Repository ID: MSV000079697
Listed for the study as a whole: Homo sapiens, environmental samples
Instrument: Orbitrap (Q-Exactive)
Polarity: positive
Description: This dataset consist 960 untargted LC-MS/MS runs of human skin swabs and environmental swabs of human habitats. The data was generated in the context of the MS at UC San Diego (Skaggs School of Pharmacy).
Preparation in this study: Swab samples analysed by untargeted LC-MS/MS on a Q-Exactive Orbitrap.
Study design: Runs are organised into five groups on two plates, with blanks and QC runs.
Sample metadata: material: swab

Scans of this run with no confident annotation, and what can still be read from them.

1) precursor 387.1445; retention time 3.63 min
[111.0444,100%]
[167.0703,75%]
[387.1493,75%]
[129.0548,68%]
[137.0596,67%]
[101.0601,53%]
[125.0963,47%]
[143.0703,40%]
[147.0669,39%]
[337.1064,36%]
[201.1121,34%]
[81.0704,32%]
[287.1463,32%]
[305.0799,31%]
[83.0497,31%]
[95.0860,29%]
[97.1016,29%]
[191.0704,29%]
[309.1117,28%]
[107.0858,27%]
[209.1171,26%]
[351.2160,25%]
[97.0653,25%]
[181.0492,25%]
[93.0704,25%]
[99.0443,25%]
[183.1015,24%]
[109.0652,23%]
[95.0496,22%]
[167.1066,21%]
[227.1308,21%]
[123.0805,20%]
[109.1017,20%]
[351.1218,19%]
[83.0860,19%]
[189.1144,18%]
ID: Formula candidates: C21H23O7+ 0.65; C22H19N4O3+ 0.13. If right, neutral C21H22O7, [M+H]+. Assuming C21H23O7+: fragment formulas: 351.1218 C21H19O5+, 337.1064 C20H17O5+, 309.1117 C19H17O4+, 305.0799 C19H13O4+, 209.1171 C12H17O3+, 201.1121 C10H17O4+, 191.0704 C11H11O3+, 183.1015 C10H15O3+, 181.0492 C9H9O4+, 167.1066 C10H15O2+, 167.0703 C9H11O3+, 143.0703 C7H11O3+, 137.0596 C8H9O2+, 129.0548 C6H9O3+, 111.0444 C6H7O2+, 109.1017 C8H13+, 109.0652 C7H9O+, 107.0858 C8H11+, 101.0601 C5H9O2+, 99.0443 C5H7O2+, 97.1016 C7H13+, 97.0653 C6H9O+, 95.0860 C7H11+, 95.0496 C6H7O+, 93.0704 C7H9+, 83.0860 C6H11+, 83.0497 C5H7O+, 81.0704 C6H9+.

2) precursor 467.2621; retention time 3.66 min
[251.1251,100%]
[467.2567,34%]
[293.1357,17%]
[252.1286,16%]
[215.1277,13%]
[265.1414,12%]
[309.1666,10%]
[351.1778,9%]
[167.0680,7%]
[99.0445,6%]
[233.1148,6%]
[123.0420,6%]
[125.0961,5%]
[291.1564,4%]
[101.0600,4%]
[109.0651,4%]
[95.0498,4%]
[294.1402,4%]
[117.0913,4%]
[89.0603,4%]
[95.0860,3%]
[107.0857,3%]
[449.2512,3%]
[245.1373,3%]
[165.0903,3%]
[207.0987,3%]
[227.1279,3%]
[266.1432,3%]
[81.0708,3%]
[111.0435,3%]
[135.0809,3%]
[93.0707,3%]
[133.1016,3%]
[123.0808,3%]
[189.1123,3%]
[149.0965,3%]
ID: Tentative composition C25H39O8+. This scan alone may not settle the call. Some main peaks are unassigned, so the spectrum may be mixed.

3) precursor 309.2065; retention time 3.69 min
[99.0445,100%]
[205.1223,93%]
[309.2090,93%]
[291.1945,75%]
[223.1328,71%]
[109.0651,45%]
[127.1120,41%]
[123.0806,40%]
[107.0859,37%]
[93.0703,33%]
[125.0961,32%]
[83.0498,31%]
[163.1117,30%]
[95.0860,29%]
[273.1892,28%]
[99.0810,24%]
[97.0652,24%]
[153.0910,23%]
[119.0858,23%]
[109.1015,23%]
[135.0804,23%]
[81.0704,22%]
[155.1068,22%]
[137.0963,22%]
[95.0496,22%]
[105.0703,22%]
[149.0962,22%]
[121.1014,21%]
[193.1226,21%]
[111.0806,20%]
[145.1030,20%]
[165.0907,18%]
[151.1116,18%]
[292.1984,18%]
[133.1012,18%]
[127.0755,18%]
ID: Small ions: 155.1068 C9H15O2+, 149.0962 C10H13O+, 137.0963 C9H13O+, 133.1012 C10H13+, 127.1120 C8H15O+, 127.0755 C7H11O2+, 121.1014 C9H13+, 119.0858 C9H11+, 111.0806 C7H11O+, 109.1015 C8H13+, 109.0651 C7H9O+, 107.0859 C8H11+, 105.0703 C8H9+, 99.0810 C6H11O+, 99.0445 C5H7O2+, 97.0652 C6H9O+, 95.0860 C7H11+, 95.0496 C6H7O+, 93.0703 C7H9+, 83.0498 C5H7O+, 81.0704 C6H9+.

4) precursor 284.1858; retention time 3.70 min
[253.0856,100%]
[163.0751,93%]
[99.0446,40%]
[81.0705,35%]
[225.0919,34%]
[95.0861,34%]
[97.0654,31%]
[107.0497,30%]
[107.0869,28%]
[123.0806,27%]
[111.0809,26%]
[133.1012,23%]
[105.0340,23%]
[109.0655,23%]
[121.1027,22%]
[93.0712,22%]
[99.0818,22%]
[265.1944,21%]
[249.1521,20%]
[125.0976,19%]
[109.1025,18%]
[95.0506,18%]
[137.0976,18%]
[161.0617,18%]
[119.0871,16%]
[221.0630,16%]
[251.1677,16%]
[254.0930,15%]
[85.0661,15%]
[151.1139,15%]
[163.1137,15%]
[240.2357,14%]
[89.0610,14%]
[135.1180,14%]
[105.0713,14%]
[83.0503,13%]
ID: Composition C15H26NO4+; not identified further. This scan alone may not settle the call.

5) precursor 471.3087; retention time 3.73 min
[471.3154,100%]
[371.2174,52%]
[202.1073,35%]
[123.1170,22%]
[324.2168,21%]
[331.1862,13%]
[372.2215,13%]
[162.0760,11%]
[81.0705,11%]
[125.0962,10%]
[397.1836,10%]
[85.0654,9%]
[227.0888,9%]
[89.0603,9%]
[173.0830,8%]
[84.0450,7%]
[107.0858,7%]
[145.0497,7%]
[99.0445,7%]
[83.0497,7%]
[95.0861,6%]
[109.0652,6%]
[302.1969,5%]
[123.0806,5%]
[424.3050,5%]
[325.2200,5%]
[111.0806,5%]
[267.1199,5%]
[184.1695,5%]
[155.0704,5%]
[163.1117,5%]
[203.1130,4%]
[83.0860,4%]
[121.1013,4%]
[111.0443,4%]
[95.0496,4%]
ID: Small ions: 123.1170 C9H15+, 121.1013 C9H13+, 111.0806 C7H11O+, 111.0443 C6H7O2+, 109.0652 C7H9O+, 107.0858 C8H11+, 99.0445 C5H7O2+, 95.0861 C7H11+, 95.0496 C6H7O+, 89.0603 C4H9O2+, 85.0654 C5H9O+, 84.0450 C4H6NO+, 83.0860 C6H11+, 83.0497 C5H7O+, 81.0705 C6H9+. Often a marker: 89.0603 (polyethylene glycol unit); isomers are possible.

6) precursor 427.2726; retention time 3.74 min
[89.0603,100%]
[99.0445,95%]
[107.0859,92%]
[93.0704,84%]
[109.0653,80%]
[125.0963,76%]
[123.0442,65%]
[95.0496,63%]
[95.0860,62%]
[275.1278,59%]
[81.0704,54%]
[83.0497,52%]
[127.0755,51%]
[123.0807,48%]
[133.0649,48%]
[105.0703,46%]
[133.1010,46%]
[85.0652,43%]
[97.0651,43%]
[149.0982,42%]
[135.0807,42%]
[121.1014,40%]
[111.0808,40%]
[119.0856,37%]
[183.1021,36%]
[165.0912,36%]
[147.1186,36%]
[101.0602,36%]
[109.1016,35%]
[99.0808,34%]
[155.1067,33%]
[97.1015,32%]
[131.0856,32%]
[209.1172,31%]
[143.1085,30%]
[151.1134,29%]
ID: Small ions: 135.0807 C9H11O+, 133.1010 C10H13+, 131.0856 C10H11+, 127.0755 C7H11O2+, 123.0442 C7H7O2+, 121.1014 C9H13+, 119.0856 C9H11+, 111.0808 C7H11O+, 109.1016 C8H13+, 109.0653 C7H9O+, 107.0859 C8H11+, 105.0703 C8H9+, 101.0602 C5H9O2+, 99.0808 C6H11O+, 99.0445 C5H7O2+, 97.1015 C7H13+, 97.0651 C6H9O+, 95.0860 C7H11+, 95.0496 C6H7O+, 93.0704 C7H9+, 89.0603 C4H9O2+, 85.0652 C5H9O+, 83.0497 C5H7O+, 81.0704 C6H9+. Often a marker: 89.0603 (polyethylene glycol unit); isomers are possible.

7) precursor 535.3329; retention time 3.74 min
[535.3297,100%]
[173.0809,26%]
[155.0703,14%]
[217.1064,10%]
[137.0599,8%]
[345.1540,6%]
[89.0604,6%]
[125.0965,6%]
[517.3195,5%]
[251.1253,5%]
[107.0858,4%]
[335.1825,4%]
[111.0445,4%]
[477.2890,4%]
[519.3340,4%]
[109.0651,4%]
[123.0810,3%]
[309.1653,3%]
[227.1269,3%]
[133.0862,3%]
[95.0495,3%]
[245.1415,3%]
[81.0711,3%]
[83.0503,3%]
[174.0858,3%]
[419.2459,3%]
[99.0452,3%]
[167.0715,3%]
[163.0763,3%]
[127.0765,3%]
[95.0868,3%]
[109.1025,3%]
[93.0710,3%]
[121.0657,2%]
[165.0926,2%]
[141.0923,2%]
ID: Small ions: 133.0862 C6H13O3+, 121.0657 C8H9O+, 111.0445 C6H7O2+, 109.0651 C7H9O+, 107.0858 C8H11+, 95.0495 C6H7O+, 89.0604 C4H9O2+. Often a marker: 89.0604 (polyethylene glycol unit); isomers are possible. Formula candidates: C24H47N4O9+ 0.14.

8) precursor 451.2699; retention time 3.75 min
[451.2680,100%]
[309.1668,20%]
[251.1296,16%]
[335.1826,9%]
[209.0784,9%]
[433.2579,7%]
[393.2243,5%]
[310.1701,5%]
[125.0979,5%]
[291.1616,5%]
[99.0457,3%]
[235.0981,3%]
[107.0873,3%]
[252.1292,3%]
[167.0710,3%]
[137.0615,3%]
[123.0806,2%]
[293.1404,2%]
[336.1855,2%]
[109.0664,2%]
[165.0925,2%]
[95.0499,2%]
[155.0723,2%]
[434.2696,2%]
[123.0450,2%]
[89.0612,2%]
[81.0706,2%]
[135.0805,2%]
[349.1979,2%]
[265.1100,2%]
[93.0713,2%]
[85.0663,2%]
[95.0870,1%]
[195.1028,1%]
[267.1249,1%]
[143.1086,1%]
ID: Small ions: 167.0710 C9H11O3+, 135.0805 C9H11O+, 123.0450 C7H7O2+, 95.0499 C6H7O+, 81.0706 C6H9+.
